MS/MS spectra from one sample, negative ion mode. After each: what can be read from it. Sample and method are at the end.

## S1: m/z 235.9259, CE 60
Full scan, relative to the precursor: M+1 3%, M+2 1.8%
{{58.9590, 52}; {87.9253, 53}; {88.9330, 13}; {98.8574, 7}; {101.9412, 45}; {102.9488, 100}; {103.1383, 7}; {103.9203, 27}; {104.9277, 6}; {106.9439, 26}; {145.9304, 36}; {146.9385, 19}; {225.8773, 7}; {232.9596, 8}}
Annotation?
Likely inorganic or metal-containing ion. Eluted at 4.1 min.

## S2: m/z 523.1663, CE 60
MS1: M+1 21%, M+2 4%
{{59.0138, 36} "C2H3O2-"; {71.0138, 34} "C3H3O2-"; {78.9591, 100}; {89.0245, 56} "C3H5O3-"; {96.9696, 56}; {125.0242, 20} "C6H5O3-"; {137.0247, 15} "C7H5O3-"; {153.0194, 49} "C7H5O4-"; {181.0509, 15} "C9H9O4-"; {187.9564, 13}; {196.2346, 17}; {228.9967, 14}; {402.7440, 15}; {473.4213, 15}}
What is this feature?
Composition C21H31O15-; not identified further. Eluted at 4.2 min.

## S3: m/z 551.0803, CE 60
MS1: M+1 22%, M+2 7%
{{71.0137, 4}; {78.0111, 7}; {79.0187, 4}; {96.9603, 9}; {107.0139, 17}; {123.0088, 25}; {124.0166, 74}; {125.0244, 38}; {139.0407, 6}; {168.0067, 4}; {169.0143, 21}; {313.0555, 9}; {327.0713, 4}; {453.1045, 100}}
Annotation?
Precursor loses H3PO4 to 453.1045. By mass alone: 125.0244 C6H5O3-. No formula scored well. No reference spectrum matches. Eluted at 4.2 min.

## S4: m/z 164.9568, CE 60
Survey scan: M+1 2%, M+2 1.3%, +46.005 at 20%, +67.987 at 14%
{{78.9591, 100} "O3P- (loss of CH3NaO3)"; {96.9696, 54} "H2O4P- (loss of CHNaO2)"; {121.0295, 8}; {137.0242, 2}}
What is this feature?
Tentatively dihydroxymethyl dihydrogen phosphate, O=P(O)(O)OC(O)O or a related isomer (CH5O6P, [M+Na-2H]-). This ion alone may not settle the call. Eluted at 4.1 min.

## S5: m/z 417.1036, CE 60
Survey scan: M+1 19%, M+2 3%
{{59.0140, 2}; {71.0139, 2}; {108.0218, 100} "C6H4O2-•"; {109.0295, 29} "C6H5O2-"; {151.0406, 2}; {152.0116, 67} "C7H4O4-•"; {153.0190, 2}; {163.0403, 1}; {241.0721, 4} "C11H13O6-"; {417.1039, 43} "precursor"}
What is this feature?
Tentatively O=C(O)c1cc(OC2OCC(O)C(O)C2OC2OCC(O)(CO)C2O)ccc1O or a related isomer (C17H22O12, [M-H]-). Class: Organooxygen compounds. Eluted at 4.1 min.
Possible structures for C17H22O12 [M-H]- (probability): O=C(O)c1cc(OC2OCC(O)C(O)C2OC2OCC(O)(CO)C2O)ccc1O: 0.30; something else: 0.70

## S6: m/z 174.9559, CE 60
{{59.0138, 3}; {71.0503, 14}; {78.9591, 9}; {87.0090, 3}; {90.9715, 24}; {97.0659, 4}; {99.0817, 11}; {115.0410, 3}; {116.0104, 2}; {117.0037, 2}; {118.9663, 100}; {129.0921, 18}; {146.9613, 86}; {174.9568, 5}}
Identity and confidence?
Likely inorganic or metal-containing ion. Eluted at 4.2 min.

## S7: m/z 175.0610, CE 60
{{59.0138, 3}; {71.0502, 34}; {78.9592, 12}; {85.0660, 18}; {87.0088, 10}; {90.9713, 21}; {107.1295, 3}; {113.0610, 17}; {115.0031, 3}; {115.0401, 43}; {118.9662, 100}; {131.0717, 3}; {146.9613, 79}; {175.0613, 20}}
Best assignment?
Composition C7H11O5-; not identified further. Some main peaks are unassigned, so the spectrum may be mixed. The spectrum may be mixed. Eluted at 4.1 min.

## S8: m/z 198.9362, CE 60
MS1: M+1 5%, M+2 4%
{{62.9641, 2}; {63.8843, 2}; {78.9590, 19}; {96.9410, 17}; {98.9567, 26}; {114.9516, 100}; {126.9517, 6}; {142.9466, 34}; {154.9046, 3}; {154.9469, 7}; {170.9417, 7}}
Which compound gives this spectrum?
Likely inorganic or metal-containing ion. Eluted at 4.2 min.

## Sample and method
Acquired on: Thermo Q Exactive Orbitrap
Run details: run type: pooled QC; method: negative mode; chromatography: Reversed phase; ACQUITY UPLC BEH C18 (100 x 2.1mm,1.7um); material: Plant
Dataset: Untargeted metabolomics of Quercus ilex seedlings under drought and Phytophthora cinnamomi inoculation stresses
